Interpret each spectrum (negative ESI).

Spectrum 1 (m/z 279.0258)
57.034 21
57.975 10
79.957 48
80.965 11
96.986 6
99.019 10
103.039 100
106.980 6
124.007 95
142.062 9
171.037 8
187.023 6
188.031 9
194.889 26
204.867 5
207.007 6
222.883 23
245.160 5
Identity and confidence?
No confident match or formula. It comes off at 342 s. Collision energy 35.

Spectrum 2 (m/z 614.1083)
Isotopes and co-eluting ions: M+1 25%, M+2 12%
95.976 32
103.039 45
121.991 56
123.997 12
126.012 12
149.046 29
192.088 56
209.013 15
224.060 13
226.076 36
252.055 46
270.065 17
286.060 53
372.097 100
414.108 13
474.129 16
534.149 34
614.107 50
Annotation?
Mass differences fit SO3 to 534.149. It comes off at 343 s. Collision energy 35.

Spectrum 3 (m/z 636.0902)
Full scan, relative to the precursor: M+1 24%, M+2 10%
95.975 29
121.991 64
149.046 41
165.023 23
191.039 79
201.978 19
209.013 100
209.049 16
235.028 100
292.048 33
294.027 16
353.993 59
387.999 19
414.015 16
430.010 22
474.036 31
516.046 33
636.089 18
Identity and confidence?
Mass differences fit C6H10O5 to 474.036. It comes off at 344 s. Collision energy 35.

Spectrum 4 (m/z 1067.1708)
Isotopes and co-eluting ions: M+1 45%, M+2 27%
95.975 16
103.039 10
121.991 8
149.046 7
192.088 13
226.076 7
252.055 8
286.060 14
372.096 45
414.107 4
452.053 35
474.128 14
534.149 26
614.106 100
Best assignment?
Unassigned. It comes off at 345 s. Collision energy 35.

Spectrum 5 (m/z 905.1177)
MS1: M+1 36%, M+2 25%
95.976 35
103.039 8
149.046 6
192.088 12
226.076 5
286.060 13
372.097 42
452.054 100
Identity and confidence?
The ion at 452.054 would be the monomer if this is a proton-bound dimer. It comes off at 345 s. Collision energy 35.

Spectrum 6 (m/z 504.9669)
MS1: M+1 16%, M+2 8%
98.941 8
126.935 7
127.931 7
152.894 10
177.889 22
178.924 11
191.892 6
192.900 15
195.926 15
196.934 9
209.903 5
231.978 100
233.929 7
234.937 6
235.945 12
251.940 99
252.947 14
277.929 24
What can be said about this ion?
Likely inorganic or metal-containing ion. (p = 0.80). It comes off at 345 s. Collision energy 35.

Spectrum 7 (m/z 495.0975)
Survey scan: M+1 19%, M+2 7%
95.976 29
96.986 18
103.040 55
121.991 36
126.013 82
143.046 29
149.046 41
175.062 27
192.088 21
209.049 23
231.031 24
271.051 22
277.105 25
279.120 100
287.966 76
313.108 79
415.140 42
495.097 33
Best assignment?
Tentative formulas, best first: C24H20FN4O3S2- (score 0.36, explains 87%). It comes off at 345 s. Collision energy 35.

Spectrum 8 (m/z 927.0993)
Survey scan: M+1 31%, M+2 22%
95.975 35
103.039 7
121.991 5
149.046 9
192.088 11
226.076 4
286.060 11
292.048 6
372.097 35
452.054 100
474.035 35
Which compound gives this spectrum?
Not annotated. It comes off at 346 s. Collision energy 35.

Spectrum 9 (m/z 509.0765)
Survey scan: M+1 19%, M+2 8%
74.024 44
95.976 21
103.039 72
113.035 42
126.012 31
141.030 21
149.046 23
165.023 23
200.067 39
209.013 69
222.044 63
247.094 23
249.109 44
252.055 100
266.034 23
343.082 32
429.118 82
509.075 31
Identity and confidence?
Unknown. It comes off at 346 s. Collision energy 35.

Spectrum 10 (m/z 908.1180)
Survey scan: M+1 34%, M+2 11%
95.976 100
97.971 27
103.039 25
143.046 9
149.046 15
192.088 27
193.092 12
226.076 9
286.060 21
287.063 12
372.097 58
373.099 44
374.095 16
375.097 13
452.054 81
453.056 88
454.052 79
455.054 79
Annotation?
Unassigned. It comes off at 347 s. Collision energy 35.

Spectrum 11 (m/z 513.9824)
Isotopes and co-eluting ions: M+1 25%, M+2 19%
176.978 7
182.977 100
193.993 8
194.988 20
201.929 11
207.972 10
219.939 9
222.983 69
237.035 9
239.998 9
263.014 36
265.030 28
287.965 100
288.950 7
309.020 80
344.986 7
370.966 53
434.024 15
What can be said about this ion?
Likely inorganic or metal-containing ion. (p = 0.80). It comes off at 347 s. Collision energy 35.

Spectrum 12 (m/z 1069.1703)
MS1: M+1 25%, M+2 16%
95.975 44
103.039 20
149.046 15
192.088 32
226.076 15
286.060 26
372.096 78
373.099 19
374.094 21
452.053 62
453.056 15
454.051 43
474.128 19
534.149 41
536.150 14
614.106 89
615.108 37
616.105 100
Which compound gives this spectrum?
Not annotated. It comes off at 347 s. Collision energy 35.

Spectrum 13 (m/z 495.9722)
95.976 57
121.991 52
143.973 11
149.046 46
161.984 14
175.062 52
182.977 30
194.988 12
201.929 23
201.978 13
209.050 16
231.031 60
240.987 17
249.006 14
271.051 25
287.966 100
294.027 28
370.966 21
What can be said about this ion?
Unassigned. The spectrum may be mixed. It comes off at 348 s. Collision energy 35.

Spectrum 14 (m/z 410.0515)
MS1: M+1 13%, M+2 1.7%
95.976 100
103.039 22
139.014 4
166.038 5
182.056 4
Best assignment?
Tentative formulas, best first: C12H16N3O11S- (score 0.78, explains 100%). The first would be C12H17N3O11S as [M-H]-. If C12H16N3O11S-: assigned ions: 182.056 C7H8N3O3-, 139.014 C5H3N2O3-, 103.039 C4H7O3-. It comes off at 349 s. Collision energy 35.

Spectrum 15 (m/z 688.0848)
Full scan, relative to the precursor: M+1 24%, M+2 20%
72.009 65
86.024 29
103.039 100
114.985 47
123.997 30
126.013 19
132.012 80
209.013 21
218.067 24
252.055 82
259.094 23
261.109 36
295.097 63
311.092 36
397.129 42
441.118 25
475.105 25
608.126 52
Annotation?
No annotation. It comes off at 352 s. Collision energy 35.

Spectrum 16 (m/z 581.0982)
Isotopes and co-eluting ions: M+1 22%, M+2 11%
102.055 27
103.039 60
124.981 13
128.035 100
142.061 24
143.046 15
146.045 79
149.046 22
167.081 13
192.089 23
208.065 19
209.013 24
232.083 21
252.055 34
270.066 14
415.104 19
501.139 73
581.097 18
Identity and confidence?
Mass differences fit SO3 to 501.139. It comes off at 353 s. Collision energy 35.

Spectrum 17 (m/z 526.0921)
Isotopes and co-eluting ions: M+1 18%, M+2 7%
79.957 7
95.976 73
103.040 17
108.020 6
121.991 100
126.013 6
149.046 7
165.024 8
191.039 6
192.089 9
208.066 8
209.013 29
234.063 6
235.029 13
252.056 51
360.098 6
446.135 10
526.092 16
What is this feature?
No confident match or formula. It comes off at 353 s. Collision energy 35.

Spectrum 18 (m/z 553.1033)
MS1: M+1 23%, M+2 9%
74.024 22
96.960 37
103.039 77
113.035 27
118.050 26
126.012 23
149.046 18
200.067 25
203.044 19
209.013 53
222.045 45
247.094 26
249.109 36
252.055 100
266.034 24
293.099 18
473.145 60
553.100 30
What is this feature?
Mass differences fit SO3 to 473.145. It comes off at 355 s. Collision energy 35.

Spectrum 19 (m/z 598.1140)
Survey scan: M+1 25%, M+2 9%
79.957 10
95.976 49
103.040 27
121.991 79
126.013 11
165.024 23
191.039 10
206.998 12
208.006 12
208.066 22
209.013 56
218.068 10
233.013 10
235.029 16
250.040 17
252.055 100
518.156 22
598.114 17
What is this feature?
Unknown. It comes off at 356 s. Collision energy 35.

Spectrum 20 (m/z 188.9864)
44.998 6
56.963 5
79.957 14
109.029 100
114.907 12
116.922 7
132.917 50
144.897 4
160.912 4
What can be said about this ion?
Ion C6H5O5S-, likely [M-H]- of C6H6O5S; structure open. A better scan would help confirm this. (p = 0.93) The spectrum may be mixed. It comes off at 356 s. Collision energy 35.
Fragment ions: 109.029 C6H5O2- loss of SO3; 44.998 CHO2-
Ranked candidates for C6H6O5S [M-H]-: Pyrocatechol sulfate, O=S(=O)(O)Oc1ccccc1O: 23%; Quinol sulfate, O=S(=O)(O)Oc1ccc(O)cc1: 11%; resorcinol sulfate, O=S(=O)(O)Oc1cccc(O)c1: 3%; not listed: 63%

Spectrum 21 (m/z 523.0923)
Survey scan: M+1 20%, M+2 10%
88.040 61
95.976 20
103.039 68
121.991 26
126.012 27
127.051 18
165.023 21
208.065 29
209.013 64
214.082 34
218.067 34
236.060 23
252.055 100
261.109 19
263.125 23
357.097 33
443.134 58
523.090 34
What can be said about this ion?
Mass differences fit SO3 to 443.134. It comes off at 362 s. Collision energy 35.

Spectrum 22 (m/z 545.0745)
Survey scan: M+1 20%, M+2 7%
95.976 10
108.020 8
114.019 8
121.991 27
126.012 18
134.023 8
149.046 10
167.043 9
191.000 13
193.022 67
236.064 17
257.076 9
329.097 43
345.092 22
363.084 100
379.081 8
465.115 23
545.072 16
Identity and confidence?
Mass differences fit SO3 to 465.115. It comes off at 363 s. Collision energy 35.

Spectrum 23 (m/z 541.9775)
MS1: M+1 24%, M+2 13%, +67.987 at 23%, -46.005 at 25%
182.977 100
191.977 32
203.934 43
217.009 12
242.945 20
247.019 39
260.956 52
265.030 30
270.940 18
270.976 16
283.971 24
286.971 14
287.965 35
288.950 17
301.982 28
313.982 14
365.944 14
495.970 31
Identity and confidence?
Likely inorganic or metal-containing ion. (p = 0.65). It comes off at 372 s. Collision energy 35.

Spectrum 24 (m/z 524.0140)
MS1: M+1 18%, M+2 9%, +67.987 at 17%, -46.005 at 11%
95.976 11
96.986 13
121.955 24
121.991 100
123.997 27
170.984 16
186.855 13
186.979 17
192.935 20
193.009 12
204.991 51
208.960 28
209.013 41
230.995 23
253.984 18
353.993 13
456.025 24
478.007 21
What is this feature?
Tentative formulas, best first: C12H20N3O14P2S- (score 0.28, explains 91%). It comes off at 373 s. Collision energy 35.

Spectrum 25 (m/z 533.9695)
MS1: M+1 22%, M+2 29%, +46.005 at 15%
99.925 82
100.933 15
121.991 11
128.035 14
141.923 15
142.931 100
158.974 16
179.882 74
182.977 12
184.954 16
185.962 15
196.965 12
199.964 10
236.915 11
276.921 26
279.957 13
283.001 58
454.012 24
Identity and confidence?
Likely inorganic or metal-containing ion. (p = 0.65). It comes off at 373 s. Collision energy 35.

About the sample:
Organism: Homo sapiens
Instrument: Thermo Orbitrap Fusion Lumos Tribrid
Method: reversed-phase negative
Material: bone marrow serum
Treatment: CD19 CAR T cell therapy
Clinical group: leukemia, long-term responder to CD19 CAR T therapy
Time: day 28 after CAR T infusion
This injection: outcome: Long-term responders
Study: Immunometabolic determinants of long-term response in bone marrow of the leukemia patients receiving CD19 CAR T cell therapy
